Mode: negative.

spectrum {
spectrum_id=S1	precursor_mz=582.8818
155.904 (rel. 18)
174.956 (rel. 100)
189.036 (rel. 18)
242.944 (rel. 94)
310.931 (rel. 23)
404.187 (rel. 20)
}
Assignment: Likely inorganic or metal-containing ion. tR 13.7 min. Energy setting: 25.

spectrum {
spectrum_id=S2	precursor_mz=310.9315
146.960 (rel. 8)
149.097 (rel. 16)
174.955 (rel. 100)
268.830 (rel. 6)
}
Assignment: Likely inorganic or metal-containing ion. The spectrum may be mixed. tR 13.7 min. Energy setting: 25.

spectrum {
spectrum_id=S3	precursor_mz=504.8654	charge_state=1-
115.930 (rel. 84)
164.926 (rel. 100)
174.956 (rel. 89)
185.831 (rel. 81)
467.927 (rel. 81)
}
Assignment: Likely inorganic or metal-containing ion. tR 13.7 min. Energy setting: 25.

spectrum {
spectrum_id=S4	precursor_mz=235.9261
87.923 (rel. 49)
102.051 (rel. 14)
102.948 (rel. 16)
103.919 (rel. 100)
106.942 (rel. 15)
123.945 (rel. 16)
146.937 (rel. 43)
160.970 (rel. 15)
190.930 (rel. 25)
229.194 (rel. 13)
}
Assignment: Likely inorganic or metal-containing ion. tR 13.7 min. Energy setting: 25.

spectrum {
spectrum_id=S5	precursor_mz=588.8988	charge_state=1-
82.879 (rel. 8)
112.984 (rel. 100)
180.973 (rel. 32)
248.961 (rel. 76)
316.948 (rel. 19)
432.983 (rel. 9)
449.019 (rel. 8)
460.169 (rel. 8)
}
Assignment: Likely inorganic or metal-containing ion. tR 13.7 min. Energy setting: 25.

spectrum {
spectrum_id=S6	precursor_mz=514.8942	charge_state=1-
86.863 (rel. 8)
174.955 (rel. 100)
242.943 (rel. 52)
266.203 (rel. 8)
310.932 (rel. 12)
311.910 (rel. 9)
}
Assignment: Likely inorganic or metal-containing ion. tR 13.7 min. Energy setting: 25.

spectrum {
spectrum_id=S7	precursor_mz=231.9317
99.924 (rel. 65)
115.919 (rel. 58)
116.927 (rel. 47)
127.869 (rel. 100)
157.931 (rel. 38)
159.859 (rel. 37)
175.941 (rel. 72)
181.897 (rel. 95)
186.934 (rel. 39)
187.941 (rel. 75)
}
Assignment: Likely inorganic or metal-containing ion. tR 13.7 min. Energy setting: 25.

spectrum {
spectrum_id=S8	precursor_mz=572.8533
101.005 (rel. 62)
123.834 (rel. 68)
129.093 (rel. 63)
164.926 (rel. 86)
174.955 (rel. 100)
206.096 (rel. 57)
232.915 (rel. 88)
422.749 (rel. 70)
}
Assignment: Likely inorganic or metal-containing ion. tR 13.7 min. Energy setting: 25.

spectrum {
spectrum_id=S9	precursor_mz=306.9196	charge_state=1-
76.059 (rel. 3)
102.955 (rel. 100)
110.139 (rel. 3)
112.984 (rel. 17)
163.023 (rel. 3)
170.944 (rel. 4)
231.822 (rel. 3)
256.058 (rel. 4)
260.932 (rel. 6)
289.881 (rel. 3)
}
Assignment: Likely inorganic or metal-containing ion. tR 13.7 min. Energy setting: 25.

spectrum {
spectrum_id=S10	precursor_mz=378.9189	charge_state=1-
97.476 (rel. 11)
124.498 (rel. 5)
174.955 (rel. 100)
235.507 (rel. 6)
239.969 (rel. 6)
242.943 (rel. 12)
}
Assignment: Likely inorganic or metal-containing ion. This scan alone may not settle the call. tR 13.7 min. Energy setting: 25.

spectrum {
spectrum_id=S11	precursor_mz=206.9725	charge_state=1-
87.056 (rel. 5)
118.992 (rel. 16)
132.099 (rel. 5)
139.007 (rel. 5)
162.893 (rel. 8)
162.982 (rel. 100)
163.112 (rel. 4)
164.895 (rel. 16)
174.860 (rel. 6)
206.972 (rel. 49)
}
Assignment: Likely inorganic or metal-containing ion. tR 13.7 min. Energy setting: 25.

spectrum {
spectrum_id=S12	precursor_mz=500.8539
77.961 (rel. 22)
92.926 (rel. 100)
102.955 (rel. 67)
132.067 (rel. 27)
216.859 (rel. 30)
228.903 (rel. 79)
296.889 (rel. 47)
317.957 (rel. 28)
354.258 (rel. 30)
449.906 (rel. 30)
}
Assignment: Likely inorganic or metal-containing ion. tR 13.7 min. Energy setting: 25.

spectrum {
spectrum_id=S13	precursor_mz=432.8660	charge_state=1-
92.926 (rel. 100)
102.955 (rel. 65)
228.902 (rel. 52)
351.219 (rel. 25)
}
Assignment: Likely inorganic or metal-containing ion. tR 13.8 min. Energy setting: 25.

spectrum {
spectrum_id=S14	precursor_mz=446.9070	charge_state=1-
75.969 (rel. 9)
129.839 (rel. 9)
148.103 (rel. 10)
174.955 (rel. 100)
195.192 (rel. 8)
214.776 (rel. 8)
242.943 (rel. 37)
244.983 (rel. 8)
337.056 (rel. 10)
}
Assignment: Likely inorganic or metal-containing ion. tR 13.8 min. Energy setting: 25.

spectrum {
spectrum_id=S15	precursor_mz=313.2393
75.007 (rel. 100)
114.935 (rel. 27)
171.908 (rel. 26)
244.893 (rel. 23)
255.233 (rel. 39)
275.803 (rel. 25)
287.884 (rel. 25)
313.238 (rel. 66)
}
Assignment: Ion formula C18H33O4-; adduct and structure open. This scan alone may not settle the call. Much of the strong signal is not assigned to this ion. tR 13.8 min. Energy setting: 25.

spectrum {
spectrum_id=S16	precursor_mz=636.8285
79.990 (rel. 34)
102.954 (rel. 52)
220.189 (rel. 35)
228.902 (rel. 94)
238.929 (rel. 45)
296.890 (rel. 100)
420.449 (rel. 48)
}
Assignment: Likely inorganic or metal-containing ion. tR 13.8 min. Energy setting: 25.

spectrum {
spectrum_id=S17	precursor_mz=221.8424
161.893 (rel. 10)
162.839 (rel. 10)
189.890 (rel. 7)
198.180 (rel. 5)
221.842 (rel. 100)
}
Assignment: Likely inorganic or metal-containing ion. tR 13.8 min. Energy setting: 25.

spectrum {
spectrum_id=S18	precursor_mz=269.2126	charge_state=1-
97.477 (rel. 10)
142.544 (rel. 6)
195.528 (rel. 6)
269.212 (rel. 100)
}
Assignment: Best ion formula, uncertain: C16H29O3-. This scan alone may not settle the call. tR 13.8 min. Energy setting: 25.

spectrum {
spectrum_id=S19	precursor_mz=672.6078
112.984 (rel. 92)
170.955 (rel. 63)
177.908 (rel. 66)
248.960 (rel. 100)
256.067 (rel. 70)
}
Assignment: Likely inorganic or metal-containing ion. tR 13.9 min. Energy setting: 25.

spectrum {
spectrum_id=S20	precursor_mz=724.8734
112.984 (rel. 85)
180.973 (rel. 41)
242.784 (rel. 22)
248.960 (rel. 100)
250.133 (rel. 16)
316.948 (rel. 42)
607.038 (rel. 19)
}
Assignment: Reads as salt cluster ion (C11H7O18F6Na8-). tR 13.9 min. Energy setting: 25.

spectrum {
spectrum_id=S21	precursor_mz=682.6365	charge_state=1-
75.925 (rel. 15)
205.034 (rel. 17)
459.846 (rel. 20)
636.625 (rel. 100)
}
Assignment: Best ion formula, uncertain: C42H84NO5-. tR 13.9 min. Energy setting: 25.

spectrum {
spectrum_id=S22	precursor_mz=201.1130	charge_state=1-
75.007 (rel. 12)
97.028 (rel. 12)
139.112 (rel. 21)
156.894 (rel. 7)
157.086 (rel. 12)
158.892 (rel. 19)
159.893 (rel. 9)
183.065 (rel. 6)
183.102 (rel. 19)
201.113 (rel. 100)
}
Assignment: Losses from the precursor: H2O to 183.102. Best ion formula, uncertain: C10H17O4-. The call may need more than this one scan. The spectrum may be mixed. tR 13.9 min. Energy setting: 25.

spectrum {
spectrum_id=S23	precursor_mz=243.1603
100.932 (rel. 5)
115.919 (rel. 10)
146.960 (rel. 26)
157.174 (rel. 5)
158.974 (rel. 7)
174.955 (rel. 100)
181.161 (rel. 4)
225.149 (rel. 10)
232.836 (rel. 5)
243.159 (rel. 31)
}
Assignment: Best ion formula, uncertain: C13H23O4-. Much of the strong signal is not assigned to this ion. The spectrum may be mixed. tR 13.9 min. Energy setting: 25.

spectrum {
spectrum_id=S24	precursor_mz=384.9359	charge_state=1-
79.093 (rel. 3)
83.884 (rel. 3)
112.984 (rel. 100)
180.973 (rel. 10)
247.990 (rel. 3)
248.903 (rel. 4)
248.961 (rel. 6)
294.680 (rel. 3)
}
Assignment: Reads as salt cluster ion (C6O6F9Na2-). tR 14.0 min. Energy setting: 25.

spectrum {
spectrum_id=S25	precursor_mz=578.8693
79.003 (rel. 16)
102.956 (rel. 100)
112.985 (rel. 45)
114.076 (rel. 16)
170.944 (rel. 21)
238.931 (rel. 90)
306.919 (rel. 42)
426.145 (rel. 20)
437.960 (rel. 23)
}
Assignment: Likely inorganic or metal-containing ion. tR 14.0 min. Energy setting: 25.

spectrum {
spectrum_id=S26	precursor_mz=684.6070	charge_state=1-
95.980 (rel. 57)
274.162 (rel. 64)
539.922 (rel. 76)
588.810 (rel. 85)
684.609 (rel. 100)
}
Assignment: Likely inorganic or metal-containing ion. tR 14.1 min. Energy setting: 25.

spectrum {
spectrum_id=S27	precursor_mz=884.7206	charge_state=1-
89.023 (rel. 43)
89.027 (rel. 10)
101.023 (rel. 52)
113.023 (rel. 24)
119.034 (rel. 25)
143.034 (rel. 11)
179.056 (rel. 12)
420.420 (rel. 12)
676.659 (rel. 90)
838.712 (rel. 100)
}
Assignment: Ion formula C51H98NO10-; adduct and structure open. tR 14.1 min. Energy setting: 25.

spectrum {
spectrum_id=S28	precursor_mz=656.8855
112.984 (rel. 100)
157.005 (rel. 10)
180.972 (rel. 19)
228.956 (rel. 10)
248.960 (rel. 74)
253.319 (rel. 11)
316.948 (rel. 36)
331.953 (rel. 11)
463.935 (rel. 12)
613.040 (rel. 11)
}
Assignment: Likely inorganic or metal-containing ion. tR 14.1 min. Energy setting: 25.

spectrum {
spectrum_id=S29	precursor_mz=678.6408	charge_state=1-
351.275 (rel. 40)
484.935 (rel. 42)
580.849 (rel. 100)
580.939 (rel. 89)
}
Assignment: Best ion formula, uncertain: C43H84NO4-. Another ion of the same compound would help confirm this. Much of the strong signal is not assigned to this ion. tR 14.1 min. Energy setting: 25.

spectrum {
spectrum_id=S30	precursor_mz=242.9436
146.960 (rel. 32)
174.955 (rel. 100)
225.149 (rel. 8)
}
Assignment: Likely inorganic or metal-containing ion. This scan alone may not settle the call. tR 14.1 min. Energy setting: 25.

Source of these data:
Source: Homo sapiens
MS platform: Thermo Q Exactive Orbitrap
Sample metadata: blank injection
Run details: method: negative ion mode; genotype: control shRNA (shNC); material: renal cancer cells; strain: RCC4; medium: DMEM with 10% fetal bovine serum; extract: methanol-chloroform lipid extraction
Project: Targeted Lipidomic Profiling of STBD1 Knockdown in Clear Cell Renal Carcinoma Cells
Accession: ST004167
